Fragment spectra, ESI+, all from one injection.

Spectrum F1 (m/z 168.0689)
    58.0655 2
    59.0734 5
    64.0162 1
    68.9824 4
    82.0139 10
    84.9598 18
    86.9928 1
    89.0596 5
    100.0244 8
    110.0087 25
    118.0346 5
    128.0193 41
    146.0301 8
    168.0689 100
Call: Tentative composition C5H14NO3S+. This ion alone may not settle the call. Eluted at 19 s.

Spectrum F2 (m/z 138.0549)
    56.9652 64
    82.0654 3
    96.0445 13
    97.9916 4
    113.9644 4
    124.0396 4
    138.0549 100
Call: Tentative composition C7H8NO2+. Eluted at 99 s.

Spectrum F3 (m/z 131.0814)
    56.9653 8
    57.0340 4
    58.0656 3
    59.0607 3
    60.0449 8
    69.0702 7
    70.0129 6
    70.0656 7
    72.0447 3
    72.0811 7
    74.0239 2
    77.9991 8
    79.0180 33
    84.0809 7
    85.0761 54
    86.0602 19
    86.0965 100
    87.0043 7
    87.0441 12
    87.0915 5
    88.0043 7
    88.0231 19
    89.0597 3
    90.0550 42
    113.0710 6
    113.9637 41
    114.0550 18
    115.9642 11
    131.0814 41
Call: Composition C5H11N2O2+; not identified further. This ion alone may not settle the call. Much of the strong signal is not assigned to this ion. Eluted at 131 s.

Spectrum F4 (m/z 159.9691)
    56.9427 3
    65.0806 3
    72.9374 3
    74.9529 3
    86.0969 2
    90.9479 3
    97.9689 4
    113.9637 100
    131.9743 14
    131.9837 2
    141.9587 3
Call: Likely inorganic or metal-containing ion. Eluted at 68 s.

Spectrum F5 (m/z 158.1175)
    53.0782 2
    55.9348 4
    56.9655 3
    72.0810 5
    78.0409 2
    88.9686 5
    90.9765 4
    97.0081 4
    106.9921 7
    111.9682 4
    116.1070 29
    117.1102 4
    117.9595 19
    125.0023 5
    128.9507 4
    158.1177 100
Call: Ion C8H16NO2+, likely [M+H]+ of C8H15NO2; structure open. Eluted at 148 s.

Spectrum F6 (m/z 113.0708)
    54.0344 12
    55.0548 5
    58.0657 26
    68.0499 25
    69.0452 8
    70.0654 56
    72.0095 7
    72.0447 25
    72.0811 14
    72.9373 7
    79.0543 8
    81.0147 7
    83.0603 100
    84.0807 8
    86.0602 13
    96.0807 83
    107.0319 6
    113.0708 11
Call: Ion C5H9N2O+, likely [M+H]+ of C5H8N2O; structure open. Eluted at 133 s.
Peak assignments: 113.0708 C5H9N2O+ (precursor) | 86.0602 C4H8NO+ | 83.0603 C4H7N2+ | 72.0447 C3H6NO+ | 70.0654 C4H8N+ | 69.0452 C3H5N2+ | 68.0499 C4H6N+ | 58.0657 C3H8N+ | 55.0548 C4H7+ | 54.0344 C3H4N+

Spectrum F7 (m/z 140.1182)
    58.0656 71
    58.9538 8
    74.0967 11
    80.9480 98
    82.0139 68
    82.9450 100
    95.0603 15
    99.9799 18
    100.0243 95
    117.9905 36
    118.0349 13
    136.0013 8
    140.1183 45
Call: Losses from the precursor: C2H7N to 95.0603. Fragments with one fitting formula: 95.0603 C5H7N2+, 58.0656 C3H8N+. No confident formula. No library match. Eluted at 15 s.

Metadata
Source given for the study: environmental samples
Mass spectrometer: Q Exactive
Preparation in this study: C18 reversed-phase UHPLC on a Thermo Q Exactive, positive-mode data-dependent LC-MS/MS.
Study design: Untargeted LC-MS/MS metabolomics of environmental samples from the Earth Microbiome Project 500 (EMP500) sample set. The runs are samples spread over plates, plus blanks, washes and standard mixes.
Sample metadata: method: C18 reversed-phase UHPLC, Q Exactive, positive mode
Project: EMP 500 Metabolomics
